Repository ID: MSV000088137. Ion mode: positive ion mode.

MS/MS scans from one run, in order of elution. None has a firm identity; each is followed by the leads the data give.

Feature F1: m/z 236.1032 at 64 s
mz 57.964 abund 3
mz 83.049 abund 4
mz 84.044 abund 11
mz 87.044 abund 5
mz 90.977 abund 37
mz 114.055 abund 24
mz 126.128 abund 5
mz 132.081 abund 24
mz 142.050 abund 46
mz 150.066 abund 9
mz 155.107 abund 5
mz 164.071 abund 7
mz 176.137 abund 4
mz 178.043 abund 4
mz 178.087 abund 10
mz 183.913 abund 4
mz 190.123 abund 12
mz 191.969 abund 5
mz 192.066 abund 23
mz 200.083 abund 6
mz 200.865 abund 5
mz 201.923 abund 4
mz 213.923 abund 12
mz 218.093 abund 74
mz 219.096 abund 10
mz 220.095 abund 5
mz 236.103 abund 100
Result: Ion C11H14N3O3+, likely [M+H]+ of C11H13N3O3; structure open.
Assigned peaks: 83.049: C5H7O+ loss of C6H7N3O2; 84.044: C4H6NO+ loss of C7H8N2O2; 87.044: C4H7O2+ loss of C7H7N3O; 114.055: C5H8NO2+ loss of C6H6N2O; 132.081: C9H10N+ loss of C2H4N2O3; 142.050: C6H8NO3+ loss of C5H6N2; 150.066: C7H8N3O+ loss of C4H6O2; 164.071: C9H10NO2+ loss of C2H4N2O; 178.087: C10H12NO2+ loss of CH2N2O; 192.066: C10H10NO3+ loss of CH4N2; 200.083: C11H10N3O+ loss of 2 H2O; 218.093: C11H12N3O2+ loss of H2O; 236.103: precursor
Ranked candidates for C11H13N3O3 [M+H]+: 4-[(2-oxo-1,3-dihydrobenzimidazol-5-yl)amino]butanoic acid, O=C(O)CCCNc1ccc2[nH]c(=O)[nH]c2c1, p=0.17; not listed, p=0.83

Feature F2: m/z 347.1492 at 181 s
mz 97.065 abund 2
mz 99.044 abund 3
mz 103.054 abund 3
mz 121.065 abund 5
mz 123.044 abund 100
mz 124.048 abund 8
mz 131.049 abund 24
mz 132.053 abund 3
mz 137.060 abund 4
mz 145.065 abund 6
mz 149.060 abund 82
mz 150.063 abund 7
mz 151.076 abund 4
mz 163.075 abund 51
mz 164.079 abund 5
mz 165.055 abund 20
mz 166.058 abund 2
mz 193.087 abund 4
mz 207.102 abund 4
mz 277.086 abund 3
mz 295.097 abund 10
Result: [M+H]+ of C19H22O6; a weak lead is Hirsutanonol, O=C(CCc1ccc(O)c(O)c1)CC(O)CCc1ccc(O)c(O)c1 or something close to it. Likely class: Diarylheptanoids.
Assigned peaks: 121.065: C8H9O+; 123.044: C7H7O2+; 131.049: C9H7O+; 137.060: C8H9O2+; 145.065: C10H9O+; 149.060: C9H9O2+ loss of C10H14O4; 163.075: C10H11O2+ loss of C9H12O4; 165.055: C9H9O3+ loss of C10H14O3; 193.087: C11H13O3+ loss of C8H10O3; 295.097: C18H15O4+ loss of CH8O2
Ranked candidates for C19H22O6 [M+H]+: Hirsutanonol, O=C(CCc1ccc(O)c(O)c1)CC(O)CCc1ccc(O)c(O)c1, p=0.23; 1,7-bis(3,4-dihydroxyphenyl)-6-hydroxyheptan-3-one, O=C(CCc1ccc(O)c(O)c1)CCC(O)Cc1ccc(O)c(O)c1, p=0.21; not listed, p=0.56

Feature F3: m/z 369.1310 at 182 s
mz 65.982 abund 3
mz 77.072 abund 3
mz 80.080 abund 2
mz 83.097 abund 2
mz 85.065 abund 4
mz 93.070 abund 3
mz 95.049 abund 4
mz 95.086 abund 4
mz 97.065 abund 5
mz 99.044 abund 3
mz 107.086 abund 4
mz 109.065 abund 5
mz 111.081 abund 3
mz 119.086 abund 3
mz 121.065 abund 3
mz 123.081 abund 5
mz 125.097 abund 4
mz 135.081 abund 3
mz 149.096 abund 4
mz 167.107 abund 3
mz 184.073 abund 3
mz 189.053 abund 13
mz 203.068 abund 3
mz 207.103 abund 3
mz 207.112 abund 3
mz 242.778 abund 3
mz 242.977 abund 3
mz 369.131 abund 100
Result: Best ion formula, uncertain: C19H22NaO6+.
Assigned peaks: 85.065: C5H9O+; 93.070: C7H9+; 95.049: C6H7O+; 95.086: C7H11+; 97.065: C6H9O+; 99.044: C5H7O2+; 107.086: C8H11+; 109.065: C7H9O+; 111.081: C7H11O+; 119.086: C9H11+; 121.065: C8H9O+; 123.081: C8H11O+; 125.097: C8H13O+; 135.081: C9H11O+; 149.096: C10H13O+; 167.107: C10H15O2+; 184.073: C9H12O4+•; 189.053: C9H10NaO3+ loss of C10H12O3; 203.068: C10H12NaO3+ loss of C9H10O3; 207.103: C12H15O3+ loss of C7H7NaO3; 369.131: precursor

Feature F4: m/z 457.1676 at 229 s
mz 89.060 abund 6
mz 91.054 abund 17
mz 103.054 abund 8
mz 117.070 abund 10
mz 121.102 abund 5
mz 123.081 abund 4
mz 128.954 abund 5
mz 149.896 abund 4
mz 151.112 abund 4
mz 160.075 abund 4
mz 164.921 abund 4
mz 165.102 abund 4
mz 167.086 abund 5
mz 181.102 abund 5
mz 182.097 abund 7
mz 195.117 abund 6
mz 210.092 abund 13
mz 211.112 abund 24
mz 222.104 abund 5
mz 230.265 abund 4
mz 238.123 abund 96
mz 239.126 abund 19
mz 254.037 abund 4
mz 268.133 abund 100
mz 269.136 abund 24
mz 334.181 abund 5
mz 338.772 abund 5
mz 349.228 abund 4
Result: Small ions: 117.070 C9H9+, 103.054 C8H7+, 91.054 C7H7+, 89.060 C4H9O2+. Commonly read as 91.054 (benzyl or tropylium), though other structures fit. No confident formula. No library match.

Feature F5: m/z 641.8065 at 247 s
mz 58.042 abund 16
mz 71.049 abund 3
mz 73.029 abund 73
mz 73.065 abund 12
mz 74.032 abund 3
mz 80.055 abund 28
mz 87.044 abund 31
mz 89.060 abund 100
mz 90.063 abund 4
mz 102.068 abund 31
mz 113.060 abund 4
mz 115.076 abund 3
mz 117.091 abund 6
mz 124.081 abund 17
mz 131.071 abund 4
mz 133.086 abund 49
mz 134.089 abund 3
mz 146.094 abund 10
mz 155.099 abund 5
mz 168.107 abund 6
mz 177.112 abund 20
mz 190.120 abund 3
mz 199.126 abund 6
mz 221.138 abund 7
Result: Small ions: 133.086 C6H13O3+, 117.091 C6H13O2+, 89.060 C4H9O2+, 87.044 C4H7O2+, 73.065 C4H9O+, 73.029 C3H5O2+. Commonly read as 133.086 (polyethylene glycol unit), 89.060 (polyethylene glycol unit), though other structures fit. No confident formula. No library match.

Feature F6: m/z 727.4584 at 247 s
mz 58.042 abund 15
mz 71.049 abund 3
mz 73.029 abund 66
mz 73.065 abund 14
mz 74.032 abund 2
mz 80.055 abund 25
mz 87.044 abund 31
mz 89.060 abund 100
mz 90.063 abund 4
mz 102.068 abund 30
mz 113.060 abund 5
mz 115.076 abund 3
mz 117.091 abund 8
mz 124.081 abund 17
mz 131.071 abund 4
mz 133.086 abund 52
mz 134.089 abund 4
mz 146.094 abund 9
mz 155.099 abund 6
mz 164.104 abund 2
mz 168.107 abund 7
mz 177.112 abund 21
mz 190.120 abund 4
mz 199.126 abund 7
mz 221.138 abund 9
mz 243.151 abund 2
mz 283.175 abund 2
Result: Small ions: 133.086 C6H13O3+, 117.091 C6H13O2+, 113.060 C6H9O2+, 89.060 C4H9O2+, 87.044 C4H7O2+, 73.065 C4H9O+, 73.029 C3H5O2+. Commonly read as 133.086 (polyethylene glycol unit), 89.060 (polyethylene glycol unit), though other structures fit. No confident formula. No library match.

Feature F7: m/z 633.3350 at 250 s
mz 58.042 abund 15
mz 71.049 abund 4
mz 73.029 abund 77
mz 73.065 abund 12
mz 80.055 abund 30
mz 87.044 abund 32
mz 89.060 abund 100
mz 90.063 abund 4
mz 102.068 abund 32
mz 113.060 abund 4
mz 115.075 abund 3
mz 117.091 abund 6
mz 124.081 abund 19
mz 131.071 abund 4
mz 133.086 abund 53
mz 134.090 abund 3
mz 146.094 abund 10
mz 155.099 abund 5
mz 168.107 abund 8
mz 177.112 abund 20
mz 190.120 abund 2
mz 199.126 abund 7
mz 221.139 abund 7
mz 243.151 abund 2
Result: Small ions: 133.086 C6H13O3+, 117.091 C6H13O2+, 89.060 C4H9O2+, 87.044 C4H7O2+, 73.065 C4H9O+, 73.029 C3H5O2+. Commonly read as 133.086 (polyethylene glycol unit), 89.060 (polyethylene glycol unit), though other structures fit. No confident formula. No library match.

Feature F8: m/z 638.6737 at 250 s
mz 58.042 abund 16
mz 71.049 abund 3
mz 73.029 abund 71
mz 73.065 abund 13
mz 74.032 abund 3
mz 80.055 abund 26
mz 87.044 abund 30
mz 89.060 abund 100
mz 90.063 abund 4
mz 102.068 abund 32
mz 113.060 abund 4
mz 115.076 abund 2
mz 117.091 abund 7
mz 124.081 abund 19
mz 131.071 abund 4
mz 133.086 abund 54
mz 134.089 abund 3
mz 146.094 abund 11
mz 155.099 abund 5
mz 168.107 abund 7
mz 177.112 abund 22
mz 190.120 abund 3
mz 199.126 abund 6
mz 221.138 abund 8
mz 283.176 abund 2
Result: Small ions: 133.086 C6H13O3+, 117.091 C6H13O2+, 89.060 C4H9O2+, 87.044 C4H7O2+, 73.065 C4H9O+, 73.029 C3H5O2+. Commonly read as 133.086 (polyethylene glycol unit), 89.060 (polyethylene glycol unit), though other structures fit. No confident formula. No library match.
